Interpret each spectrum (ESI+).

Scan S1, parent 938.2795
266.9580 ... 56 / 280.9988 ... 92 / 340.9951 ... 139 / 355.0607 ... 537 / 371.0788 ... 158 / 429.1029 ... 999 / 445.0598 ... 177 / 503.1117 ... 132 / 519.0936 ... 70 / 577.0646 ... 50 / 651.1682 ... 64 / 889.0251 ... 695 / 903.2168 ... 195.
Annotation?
Likely siloxane background ion. This scan alone may not settle the call. Confidence 0.93. Elutes at 58.6 min.

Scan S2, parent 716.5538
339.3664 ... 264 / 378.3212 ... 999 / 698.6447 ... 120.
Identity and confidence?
Ion formula probably C40H79NO7P+. This scan alone may not settle the call. Elutes at 58.6 min.

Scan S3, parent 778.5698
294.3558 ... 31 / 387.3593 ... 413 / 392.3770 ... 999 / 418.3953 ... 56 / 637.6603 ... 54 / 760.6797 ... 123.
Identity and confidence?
Composition C45H81NO7P+; not identified further. This scan alone may not settle the call. Some main peaks are unassigned, so the spectrum may be mixed. Elutes at 58.6 min.

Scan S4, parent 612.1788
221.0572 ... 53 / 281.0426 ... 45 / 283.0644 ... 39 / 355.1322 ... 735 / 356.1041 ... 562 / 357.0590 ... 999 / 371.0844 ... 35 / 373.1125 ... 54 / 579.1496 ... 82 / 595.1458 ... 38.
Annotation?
Likely siloxane background ion. This scan alone may not settle the call. Confidence 0.93. Elutes at 58.6 min.

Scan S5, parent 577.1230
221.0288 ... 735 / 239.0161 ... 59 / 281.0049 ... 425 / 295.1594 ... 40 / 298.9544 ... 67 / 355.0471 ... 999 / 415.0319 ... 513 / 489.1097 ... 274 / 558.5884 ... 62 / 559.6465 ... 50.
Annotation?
Likely siloxane background ion. This scan alone may not settle the call. Confidence 0.93. Elutes at 58.7 min.

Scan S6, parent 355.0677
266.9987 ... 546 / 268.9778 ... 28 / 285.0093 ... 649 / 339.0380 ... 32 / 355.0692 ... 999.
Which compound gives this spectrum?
Likely siloxane background ion. Confidence 0.95. Elutes at 58.7 min.

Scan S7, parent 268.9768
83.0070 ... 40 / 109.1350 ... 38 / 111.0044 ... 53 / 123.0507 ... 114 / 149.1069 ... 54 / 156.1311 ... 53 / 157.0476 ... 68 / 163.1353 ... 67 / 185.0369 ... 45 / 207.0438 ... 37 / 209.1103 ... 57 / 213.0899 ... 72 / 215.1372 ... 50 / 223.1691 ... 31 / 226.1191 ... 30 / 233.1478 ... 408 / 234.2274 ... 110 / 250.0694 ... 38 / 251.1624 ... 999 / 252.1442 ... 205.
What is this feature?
Likely inorganic or metal-containing ion. This scan alone may not settle the call. Confidence 0.78. Elutes at 58.7 min.

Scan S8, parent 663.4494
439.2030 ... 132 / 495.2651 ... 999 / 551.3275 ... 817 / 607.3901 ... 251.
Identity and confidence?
[M+H]+ of C42H63O4P; probably Tris(2,4-di-tert-butylphenyl)phosphate, CC(C)(C)c1ccc(OP(=O)(Oc2ccc(C(C)(C)C)cc2C(C)(C)C)Oc2ccc(C(C)(C)C)cc2C(C)(C)C)c(C(C)(C)C)c1 or a near isomer. Confidence 0.75. Elutes at 58.7 min.
Assigned peaks: m/z 439.2030 C26H32O4P+ | m/z 495.2651 C30H40O4P+ | m/z 551.3275 C34H48O4P+ | m/z 607.3901 C38H56O4P+ (loss of C4H8)
Structure candidates for C42H63O4P [M+H]+, most likely first: Tris(2,4-di-tert-butylphenyl)phosphate, CC(C)(C)c1ccc(OP(=O)(Oc2ccc(C(C)(C)C)cc2C(C)(C)C)Oc2ccc(C(C)(C)C)cc2C(C)(C)C)c(C(C)(C)C)c1 40% | tris(3,5-ditert-butylphenyl) phosphate, CC(C)(C)c1cc(OP(=O)(Oc2cc(C(C)(C)C)cc(C(C)(C)C)c2)Oc2cc(C(C)(C)C)cc(C(C)(C)C)c2)cc(C(C)(C)C)c1 4% | other 56%

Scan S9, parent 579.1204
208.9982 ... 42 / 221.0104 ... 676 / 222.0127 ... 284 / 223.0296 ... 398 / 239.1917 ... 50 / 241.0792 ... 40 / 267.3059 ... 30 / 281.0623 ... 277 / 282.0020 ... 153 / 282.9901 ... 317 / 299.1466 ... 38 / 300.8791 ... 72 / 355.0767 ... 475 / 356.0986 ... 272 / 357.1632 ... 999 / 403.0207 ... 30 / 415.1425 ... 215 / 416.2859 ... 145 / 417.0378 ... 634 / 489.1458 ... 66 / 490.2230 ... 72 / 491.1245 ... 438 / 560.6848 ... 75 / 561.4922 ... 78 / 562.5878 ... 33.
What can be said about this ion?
Likely siloxane background ion. This scan alone may not settle the call. Confidence 0.93. Elutes at 58.7 min.

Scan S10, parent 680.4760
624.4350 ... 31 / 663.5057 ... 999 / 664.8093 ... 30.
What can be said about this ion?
Ion formula probably C42H67NO4P+. This ion alone may not settle the call. Some main peaks are unassigned, so the spectrum may be mixed. Elutes at 58.8 min.

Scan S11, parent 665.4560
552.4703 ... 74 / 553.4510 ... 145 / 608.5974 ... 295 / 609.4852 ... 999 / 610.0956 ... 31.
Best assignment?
Ion formula probably C42H64O4P+. The selected precursor is its M+2 isotope peak. Elutes at 58.8 min.

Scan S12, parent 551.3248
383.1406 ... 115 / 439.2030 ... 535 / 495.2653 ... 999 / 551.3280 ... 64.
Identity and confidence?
Tentatively bis(2,4-ditert-butylphenyl) phenyl phosphate, CC(C)(C)c1ccc(OP(=O)(Oc2ccccc2)Oc2ccc(C(C)(C)C)cc2C(C)(C)C)c(C(C)(C)C)c1 (C34H47O4P, [M+H]+). Confidence 0.54. Elutes at 58.8 min.
Assigned peaks: m/z 383.1406 C22H24O4P+ | m/z 439.2030 C26H32O4P+ | m/z 495.2653 C30H40O4P+ (loss of C4H8) | m/z 551.3280 precursor
Structure candidates for C34H47O4P [M+H]+, most likely first: bis(2,4-ditert-butylphenyl) phenyl phosphate, CC(C)(C)c1ccc(OP(=O)(Oc2ccccc2)Oc2ccc(C(C)(C)C)cc2C(C)(C)C)c(C(C)(C)C)c1 54% | other 46%

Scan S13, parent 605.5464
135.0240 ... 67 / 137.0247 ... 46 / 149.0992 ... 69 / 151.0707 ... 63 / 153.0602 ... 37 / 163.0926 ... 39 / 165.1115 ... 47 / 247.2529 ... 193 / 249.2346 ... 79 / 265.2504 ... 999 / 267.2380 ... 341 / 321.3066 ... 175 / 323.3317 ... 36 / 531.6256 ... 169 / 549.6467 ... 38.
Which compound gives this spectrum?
Ion formula probably C39H73O4+. This scan alone may not settle the call. Elutes at 58.9 min.

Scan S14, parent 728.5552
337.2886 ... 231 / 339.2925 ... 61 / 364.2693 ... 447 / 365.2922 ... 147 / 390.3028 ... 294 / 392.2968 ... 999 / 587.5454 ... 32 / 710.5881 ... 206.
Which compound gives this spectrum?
Composition C41H79NO7P+; not identified further. Elutes at 58.9 min.

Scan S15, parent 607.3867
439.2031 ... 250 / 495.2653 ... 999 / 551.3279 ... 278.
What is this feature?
Likely formula C38H55O4P ([M+H]+, ion C38H56O4P+). Class: Organic phosphoric acids and derivatives. Confidence 0.88. Elutes at 58.9 min.
Assigned peaks: m/z 439.2031 C26H32O4P+ | m/z 495.2653 C30H40O4P+ | m/z 551.3279 C34H48O4P+ (loss of C4H8)
Structure candidates for C38H55O4P [M+H]+, most likely first: CC(C)(C)c1ccc(OP(=O)(Oc2ccc(C(C)(C)C)cc2C(C)(C)C)Oc2ccc(C(C)(C)C)cc2C(C)(C)C)cc1 (in silico) 16% | (2-tert-butylphenyl) bis(2,4-ditert-butylphenyl) phosphate, CC(C)(C)c1ccc(OP(=O)(Oc2ccccc2C(C)(C)C)Oc2ccc(C(C)(C)C)cc2C(C)(C)C)c(C(C)(C)C)c1 4% | other 80%

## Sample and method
Organism: Homo sapiens
Acquired on: LTQ Orbitrap Velos
Preparation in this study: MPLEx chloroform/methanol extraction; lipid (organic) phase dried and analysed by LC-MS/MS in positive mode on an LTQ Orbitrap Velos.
Treatment: MERS-CoV expressing RFP infection
Method: lipidomics, positive mode
Time: 12 hours
Material: Calu-3 2B4 cells
Dataset: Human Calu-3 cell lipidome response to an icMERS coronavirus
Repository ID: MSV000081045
